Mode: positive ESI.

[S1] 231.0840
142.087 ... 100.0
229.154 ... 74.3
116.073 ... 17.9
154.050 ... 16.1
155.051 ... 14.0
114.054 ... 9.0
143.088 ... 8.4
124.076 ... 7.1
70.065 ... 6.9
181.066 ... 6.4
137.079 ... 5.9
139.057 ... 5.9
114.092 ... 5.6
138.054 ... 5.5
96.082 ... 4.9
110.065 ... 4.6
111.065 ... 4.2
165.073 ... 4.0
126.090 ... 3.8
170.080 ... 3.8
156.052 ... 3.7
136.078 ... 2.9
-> Low-mass fragments fit 124.076 C7H10NO+, 70.065 C4H8N+. RT 0.4 min.

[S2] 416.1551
139.039 ... 100.0 C7H7O3+
254.102 ... 25.6 C12H16NO5+
150.091 ... 12.8 C9H12NO+
116.070 ... 8.8 C5H10NO2+
140.042 ... 7.0
148.061 ... 5.5 C5H10NO4+
153.055 ... 4.5 C8H9O3+
210.036 ... 4.5
130.050 ... 3.9
152.057 ... 3.9
208.098 ... 3.6
223.059 ... 3.6
145.049 ... 3.5
255.106 ... 3.2
133.062 ... 3.0
127.039 ... 2.5
163.037 ... 2.1
134.046 ... 2.0
-> Ion formula probably C18H26NO10+. (p = 0.68). RT 0.4 min.

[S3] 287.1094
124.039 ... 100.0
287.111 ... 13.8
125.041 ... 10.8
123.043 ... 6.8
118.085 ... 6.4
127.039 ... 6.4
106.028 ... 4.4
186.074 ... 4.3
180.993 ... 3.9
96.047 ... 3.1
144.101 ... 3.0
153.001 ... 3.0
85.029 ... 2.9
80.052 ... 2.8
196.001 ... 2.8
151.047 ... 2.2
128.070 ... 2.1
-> Unknown. RT 0.4 min.

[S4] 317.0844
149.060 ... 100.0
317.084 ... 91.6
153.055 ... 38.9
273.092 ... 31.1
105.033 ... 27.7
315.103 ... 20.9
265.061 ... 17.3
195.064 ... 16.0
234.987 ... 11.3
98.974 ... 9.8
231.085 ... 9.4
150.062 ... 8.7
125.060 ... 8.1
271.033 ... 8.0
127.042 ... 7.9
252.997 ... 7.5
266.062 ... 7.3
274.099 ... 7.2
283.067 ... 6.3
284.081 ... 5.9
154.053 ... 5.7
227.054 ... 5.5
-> Low-mass fragments fit 153.055 C8H9O3+, 125.060 C7H9O2+. RT 0.6 min.

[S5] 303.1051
303.105 ... 100.0 precursor
203.053 ... 31.0 C6H12NaO6+
141.052 ... 24.3 C5H10NaO3+
185.042 ... 14.8 C6H10NaO5+
137.059 ... 10.2 C8H9O2+
158.998 ... 6.6
177.007 ... 5.5
265.058 ... 5.2
219.018 ... 4.4
181.088 ... 4.1
98.978 ... 4.0
237.031 ... 3.7
116.987 ... 3.6
142.055 ... 3.5
127.038 ... 3.5 C4H8NaO3+
97.027 ... 3.2
134.996 ... 3.0
85.029 ... 2.7 C4H5O2+
152.988 ... 2.6
151.073 ... 2.6 C7H12NaO2+
-> C11H20NaO8+; most likely C11H20O8 as [M+Na]+. No structure assigned. (p = 0.78). RT 0.6 min.

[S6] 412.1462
136.061 ... 100.0
175.061 ... 49.3 C7H11O5+
85.030 ... 16.3
127.039 ... 15.9 C6H7O3+
157.050 ... 15.2
137.064 ... 10.7
133.064 ... 4.6
277.093 ... 4.6
134.046 ... 4.4
115.039 ... 3.6
116.035 ... 3.5
254.097 ... 3.4
97.027 ... 3.1
176.065 ... 2.5
116.074 ... 2.5
145.047 ... 2.4
259.081 ... 2.4
105.019 ... 2.3
109.027 ... 2.1
103.043 ... 2.0
-> Ion formula probably C16H22N5O8+. (p = 0.59). RT 0.7 min.

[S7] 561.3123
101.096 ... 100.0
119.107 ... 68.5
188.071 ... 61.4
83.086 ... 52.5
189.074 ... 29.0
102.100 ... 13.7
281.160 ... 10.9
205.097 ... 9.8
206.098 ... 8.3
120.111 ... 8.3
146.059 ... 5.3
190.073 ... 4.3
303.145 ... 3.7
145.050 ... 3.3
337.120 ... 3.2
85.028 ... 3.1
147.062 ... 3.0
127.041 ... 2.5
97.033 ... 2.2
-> Low-mass fragments fit 119.107 C6H15O2+, 101.096 C6H13O+. RT 0.9 min.

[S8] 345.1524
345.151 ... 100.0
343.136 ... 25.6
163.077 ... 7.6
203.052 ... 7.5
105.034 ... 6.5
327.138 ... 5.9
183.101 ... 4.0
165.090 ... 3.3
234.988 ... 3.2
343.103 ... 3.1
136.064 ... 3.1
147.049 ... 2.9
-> C14H26NaO8+; most likely C14H26O8 as [M+Na]+. No structure assigned. RT 1.0 min.

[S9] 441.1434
139.039 ... 100.0 C7H7O3+
204.044 ... 59.7
441.142 ... 48.2 precursor
254.102 ... 26.4
124.085 ... 23.3
318.063 ... 15.4
131.052 ... 15.3 C6H11OS+
156.013 ... 13.1
140.043 ... 12.6
145.052 ... 11.6 C9H7NO+•
108.044 ... 11.3 C6H6NO+
121.065 ... 9.4 C8H9O+
186.034 ... 9.2
92.051 ... 9.0
321.100 ... 8.9
279.087 ... 6.5
255.106 ... 6.0
319.066 ... 5.7
219.018 ... 5.6 C5H7N4O4S+
103.055 ... 5.5 C8H7+
133.066 ... 5.5
206.040 ... 5.5 C5H8N3O6+
-> Likely Cc1cc(C)nc(NS(=O)(=O)c2ccc(NC3OC(CO)C(O)C(O)C3O)cc2)n1 (C18H24N4O7S, [M+H]+). Class: Benzene and substituted derivatives. (p = 0.72). RT 1.1 min.
Structure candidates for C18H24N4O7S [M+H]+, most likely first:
Cc1cc(C)nc(NS(=O)(=O)c2ccc(NC3OC(CO)C(O)C(O)C3O)cc2)n1: 0.72
other: 0.28

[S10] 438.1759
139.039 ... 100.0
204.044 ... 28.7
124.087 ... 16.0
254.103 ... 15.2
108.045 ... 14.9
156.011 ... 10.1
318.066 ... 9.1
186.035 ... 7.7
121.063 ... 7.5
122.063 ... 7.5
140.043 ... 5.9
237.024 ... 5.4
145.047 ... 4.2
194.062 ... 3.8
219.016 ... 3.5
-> Low-mass fragments fit 124.087 C6H10N3+, 108.045 C6H6NO+. RT 1.1 min.

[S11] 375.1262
375.125 ... 100.0 precursor
313.126 ... 16.7 C13H22NaO7+ (loss of CH2O3)
331.137 ... 8.8 C13H24NaO8+ (loss of CO2)
329.122 ... 7.7 C13H22NaO8+ (loss of CH2O2)
373.108 ... 5.8
357.113 ... 5.4
127.040 ... 4.5 C6H7O3+
287.108 ... 4.1
159.120 ... 4.1
231.085 ... 3.8 C8H16NaO6+
315.101 ... 3.8
289.126 ... 3.4 C11H22NaO7+ (loss of C3H2O3)
175.021 ... 3.1 C4H8NaO6+
106.066 ... 3.0
329.090 ... 3.0
-> C14H24NaO10+; most likely C14H24O10 as [M+Na]+. No structure assigned. This scan alone may not settle the call. (p = 0.92). RT 1.2 min.
Structure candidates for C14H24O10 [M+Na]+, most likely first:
CCOC1OC(COC(=O)CC(C)(O)CC(=O)O)C(O)C(O)C1O: 0.11
CCOC1OC(CO)C(OC(=O)CC(C)(O)CC(=O)O)C(O)C1O: 0.03
other: 0.86

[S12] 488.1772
236.091 ... 100.0 C12H14NO4+
290.103 ... 39.5 C15H16NO5+
308.114 ... 28.0 C15H18NO6+
237.096 ... 13.4
309.116 ... 7.4
291.108 ... 6.5
272.092 ... 6.3
190.085 ... 5.7
339.111 ... 4.6
218.079 ... 3.3
140.066 ... 2.7
248.092 ... 2.6
142.048 ... 2.5
176.070 ... 2.3
149.086 ... 2.2
262.105 ... 2.0
-> C21H30NO12+; most likely C21H29NO12 as [M+H]+. No structure assigned. (p = 0.85). RT 1.4 min.

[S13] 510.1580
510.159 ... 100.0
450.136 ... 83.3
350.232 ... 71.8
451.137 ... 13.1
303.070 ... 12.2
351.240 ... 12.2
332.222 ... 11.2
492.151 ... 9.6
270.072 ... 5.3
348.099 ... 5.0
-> Ion formula probably C21H29NNaO12+. This ion alone may not settle the call. RT 1.4 min.

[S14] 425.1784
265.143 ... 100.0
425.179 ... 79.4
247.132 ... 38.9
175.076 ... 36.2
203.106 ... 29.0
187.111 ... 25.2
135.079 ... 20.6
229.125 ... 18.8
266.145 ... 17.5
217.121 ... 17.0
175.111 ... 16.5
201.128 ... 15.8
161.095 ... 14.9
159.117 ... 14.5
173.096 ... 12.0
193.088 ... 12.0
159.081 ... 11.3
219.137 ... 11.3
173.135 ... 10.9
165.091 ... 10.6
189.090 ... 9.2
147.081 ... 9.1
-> Low-mass fragments fit 159.117 C12H15+. RT 1.5 min.

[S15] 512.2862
512.286 ... 100.0 precursor
350.231 ... 22.7 C20H32NO4+
332.221 ... 7.1 C20H30NO3+
351.237 ... 6.7
494.273 ... 3.3 C26H40NO8+ (loss of H2O)
145.050 ... 2.9 C6H9O4+
470.239 ... 2.5 C23H36NO9+ (loss of C3H6)
247.158 ... 1.9
495.281 ... 1.7
160.076 ... 1.6 C10H10NO+
348.214 ... 1.5
238.031 ... 1.4
510.275 ... 1.3
333.226 ... 1.3
266.170 ... 1.2
-> C26H42NO9+; most likely C26H41NO9 as [M+H]+. No structure assigned. (p = 0.78). RT 1.6 min.

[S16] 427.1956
265.144 ... 100.0 C15H21O4+
247.132 ... 36.8 C15H19O3+
229.123 ... 27.8 C15H17O2+
266.146 ... 26.1
203.106 ... 25.4
175.076 ... 24.2 C11H11O2+
187.112 ... 19.6 C13H15O+
425.183 ... 18.9
201.128 ... 15.3 C14H17O+
266.176 ... 14.7
248.166 ... 14.0
211.111 ... 13.8 C15H15O+
149.099 ... 13.0
147.080 ... 12.4 C10H11O+
135.080 ... 12.0 C9H11O+
217.122 ... 11.3 C14H17O2+
248.133 ... 9.7
159.081 ... 9.6 C11H11O+
159.115 ... 9.4
175.114 ... 9.3
119.083 ... 9.2
161.098 ... 8.9
-> C21H31O9+; most likely C21H30O9 as [M+H]+. No structure assigned. (p = 0.76). RT 1.7 min.

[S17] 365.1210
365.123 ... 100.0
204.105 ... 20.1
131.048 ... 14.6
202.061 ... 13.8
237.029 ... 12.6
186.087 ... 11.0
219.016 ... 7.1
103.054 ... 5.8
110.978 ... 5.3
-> Composition C16H22NaO8+; not identified further. This ion alone may not settle the call. RT 1.7 min.

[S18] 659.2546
317.121 ... 100.0 C12H22NaO8+
315.142 ... 25.2 C13H24NaO7+
318.124 ... 16.3
365.122 ... 13.9 C16H22NaO8+
316.143 ... 4.4
399.095 ... 3.3
366.125 ... 3.3
319.121 ... 2.5
-> C28H44NaO16+; most likely C28H44O16 as [M+Na]+. No structure assigned. (p = 0.78). RT 1.8 min.

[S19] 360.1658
131.049 ... 100.0 C9H7O+
237.028 ... 30.1
163.075 ... 26.7 C10H11O2+
219.018 ... 17.4
132.054 ... 9.8
103.055 ... 8.4 C8H7+
175.041 ... 6.5
98.976 ... 4.8
255.049 ... 4.6
201.006 ... 4.4
207.066 ... 4.3
147.044 ... 3.8
105.034 ... 3.7
145.051 ... 3.4
159.119 ... 3.3
-> [M+NH4]+ of C16H22O8; probably coniferin, COc1cc(C=CCO)ccc1OC1OC(CO)C(O)C(O)C1O or a near isomer. (p = 0.76). RT 1.8 min.
Structure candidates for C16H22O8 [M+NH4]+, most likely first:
coniferin, COc1cc(C=CCO)ccc1OC1OC(CO)C(O)C(O)C1O: 0.38
COc1cc(C=CCOC2OC(CO)C(O)C(O)C2O)ccc1O: 0.08
other: 0.54

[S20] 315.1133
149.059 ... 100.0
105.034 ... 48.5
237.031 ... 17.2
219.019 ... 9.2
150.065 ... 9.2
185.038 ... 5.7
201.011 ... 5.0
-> Ranked ion formulas (unconfirmed): C20H15N2O2+, score 0.71. If right, neutral C20H14N2O2, [M+H]+. If C20H15N2O2+: main product ions: 149.059 C9H9O2+, 105.034 C7H5O+. RT 1.8 min.

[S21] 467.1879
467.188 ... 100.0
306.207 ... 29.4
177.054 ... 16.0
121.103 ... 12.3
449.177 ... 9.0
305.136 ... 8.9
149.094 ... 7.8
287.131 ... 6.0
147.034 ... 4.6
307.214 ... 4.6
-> Neutral losses: H2O to 449.177, C6H10O5 to 305.136. RT 2.0 min.

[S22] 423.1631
423.163 ... 100.0 precursor
177.055 ... 36.7 C10H9O3+
145.029 ... 12.8 C9H5O2+
265.143 ... 5.6 C15H21O4+
373.173 ... 5.0
343.164 ... 3.6
339.113 ... 3.5
178.061 ... 3.4
-> C19H28NaO9+; most likely C19H28O9 as [M+Na]+. No structure assigned. This ion alone may not settle the call. (p = 0.73). RT 2.1 min.

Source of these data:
Source given for the study: food metagenome
MS platform: maXis
Preparation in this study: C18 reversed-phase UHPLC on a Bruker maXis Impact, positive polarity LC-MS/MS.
Study design: A test dataset of diverse food samples (plant, meat, dairy, fish, processed foods) analysed by untargeted LC-MS/MS for a food ontology and metabolomics workshop. Each run is a different food item; no experimental intervention is designed.
Method: maXis Impact C18 RP-UHPLC positive mode
Setting: food
Material: shishito pepper
Study: GFOP CMI workshop test data
Tags: CMI workshop
Accession: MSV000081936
